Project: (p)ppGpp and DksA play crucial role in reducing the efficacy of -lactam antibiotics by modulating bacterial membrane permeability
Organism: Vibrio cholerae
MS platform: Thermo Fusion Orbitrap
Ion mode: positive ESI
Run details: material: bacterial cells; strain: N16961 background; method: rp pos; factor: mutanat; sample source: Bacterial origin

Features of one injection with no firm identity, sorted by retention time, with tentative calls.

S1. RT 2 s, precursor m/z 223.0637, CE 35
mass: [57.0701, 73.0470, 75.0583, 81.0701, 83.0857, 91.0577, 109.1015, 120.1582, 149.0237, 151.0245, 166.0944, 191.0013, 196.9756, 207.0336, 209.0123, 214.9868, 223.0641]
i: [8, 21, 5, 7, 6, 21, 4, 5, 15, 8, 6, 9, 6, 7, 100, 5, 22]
Likely metal adduct ion. (p = 0.55)

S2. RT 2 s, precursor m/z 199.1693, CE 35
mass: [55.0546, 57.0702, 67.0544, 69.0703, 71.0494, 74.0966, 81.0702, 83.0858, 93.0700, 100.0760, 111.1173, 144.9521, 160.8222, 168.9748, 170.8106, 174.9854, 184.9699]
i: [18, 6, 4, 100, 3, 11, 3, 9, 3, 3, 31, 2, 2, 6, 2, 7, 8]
C12H23O2+; most likely C12H22O2 as [M+H]+. No structure assigned. (p = 0.88).
Peak formulas, by exact mass: 111.1173 C8H15+ loss of C4H8O2 | 83.0858 C6H11+ | 69.0703 C5H9+ | 57.0702 C4H9+ | 55.0546 C4H7+

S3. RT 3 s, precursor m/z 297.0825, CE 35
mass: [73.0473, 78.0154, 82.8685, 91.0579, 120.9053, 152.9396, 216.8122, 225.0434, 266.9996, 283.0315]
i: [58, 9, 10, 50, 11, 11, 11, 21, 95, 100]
Likely siloxane background ion. (p = 0.95)

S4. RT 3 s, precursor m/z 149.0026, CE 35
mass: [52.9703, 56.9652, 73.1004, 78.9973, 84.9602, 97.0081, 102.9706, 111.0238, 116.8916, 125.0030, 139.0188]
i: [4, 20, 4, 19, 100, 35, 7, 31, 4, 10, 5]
Probably not a sample metabolite as such: calcium adduct ion, CaC5H5N2O+. (p = 0.70)

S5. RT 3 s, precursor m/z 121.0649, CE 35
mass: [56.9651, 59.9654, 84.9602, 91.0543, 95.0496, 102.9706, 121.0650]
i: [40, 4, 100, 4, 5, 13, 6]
Ion formula probably C8H9O+. The call may need more than this one scan. Some main peaks are unassigned, so the spectrum may be mixed. The spectrum may be mixed.

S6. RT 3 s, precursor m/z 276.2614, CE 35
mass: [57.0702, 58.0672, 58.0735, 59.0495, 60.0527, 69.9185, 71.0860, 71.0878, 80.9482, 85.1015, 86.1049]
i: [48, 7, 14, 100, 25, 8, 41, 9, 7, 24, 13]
C16H35O3+; most likely C16H34O3 as [M+H]+. No structure assigned. What was isolated is the M+1 isotope of that ion. (p = 0.92)

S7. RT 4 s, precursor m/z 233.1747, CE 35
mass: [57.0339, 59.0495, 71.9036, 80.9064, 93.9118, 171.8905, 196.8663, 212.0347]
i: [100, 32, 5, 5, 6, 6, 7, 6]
Ion formula probably C12H25O4+. (p = 0.90).
Peak formulas, by exact mass: 59.0495 C3H7O+ | 57.0339 C3H5O+

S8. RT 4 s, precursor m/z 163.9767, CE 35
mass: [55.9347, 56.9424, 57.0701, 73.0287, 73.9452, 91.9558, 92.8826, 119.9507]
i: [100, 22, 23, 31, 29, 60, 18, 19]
Likely inorganic or metal-containing ion. (p = 0.80)

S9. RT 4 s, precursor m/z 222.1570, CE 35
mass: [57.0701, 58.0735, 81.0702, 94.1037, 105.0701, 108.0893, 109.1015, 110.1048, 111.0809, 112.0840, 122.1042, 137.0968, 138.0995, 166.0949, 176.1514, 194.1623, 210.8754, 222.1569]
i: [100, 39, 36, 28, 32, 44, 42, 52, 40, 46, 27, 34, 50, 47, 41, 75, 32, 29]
The ion is C14H21O2+. What was isolated is the M+1 isotope of that ion.

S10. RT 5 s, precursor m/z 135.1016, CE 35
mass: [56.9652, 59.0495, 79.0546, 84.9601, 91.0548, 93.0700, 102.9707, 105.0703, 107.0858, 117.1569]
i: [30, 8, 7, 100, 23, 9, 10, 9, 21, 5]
Ion formula probably C6H15O3+. Some main peaks are unassigned, so the spectrum may be mixed. The spectrum may be mixed.

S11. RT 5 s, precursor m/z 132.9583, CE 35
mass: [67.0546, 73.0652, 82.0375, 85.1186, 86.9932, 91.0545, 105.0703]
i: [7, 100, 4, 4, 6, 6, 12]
No formula scored well. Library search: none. The spectrum may be mixed.

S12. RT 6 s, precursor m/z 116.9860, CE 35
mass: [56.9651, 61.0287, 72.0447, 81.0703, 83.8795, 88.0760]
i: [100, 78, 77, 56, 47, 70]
Likely inorganic or metal-containing ion. A better scan would help confirm this. (p = 0.78) The spectrum may be mixed.

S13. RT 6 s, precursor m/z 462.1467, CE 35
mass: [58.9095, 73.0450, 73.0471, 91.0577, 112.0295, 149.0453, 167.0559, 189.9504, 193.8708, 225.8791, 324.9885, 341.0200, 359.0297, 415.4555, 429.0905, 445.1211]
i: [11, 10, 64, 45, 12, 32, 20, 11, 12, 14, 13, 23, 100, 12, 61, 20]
Likely siloxane background ion. (p = 0.95)

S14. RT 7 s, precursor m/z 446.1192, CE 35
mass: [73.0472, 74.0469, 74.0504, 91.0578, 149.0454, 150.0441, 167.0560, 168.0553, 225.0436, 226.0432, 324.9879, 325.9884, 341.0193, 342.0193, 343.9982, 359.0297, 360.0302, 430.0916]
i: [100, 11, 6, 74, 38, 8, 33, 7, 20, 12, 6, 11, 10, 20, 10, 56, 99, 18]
Likely siloxane background ion. (p = 0.95)

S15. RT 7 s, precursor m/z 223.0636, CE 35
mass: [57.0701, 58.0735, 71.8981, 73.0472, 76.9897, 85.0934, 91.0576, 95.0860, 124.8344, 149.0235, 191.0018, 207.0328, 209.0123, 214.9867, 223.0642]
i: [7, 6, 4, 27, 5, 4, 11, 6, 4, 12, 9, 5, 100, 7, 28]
Likely metal adduct ion. (p = 0.55)
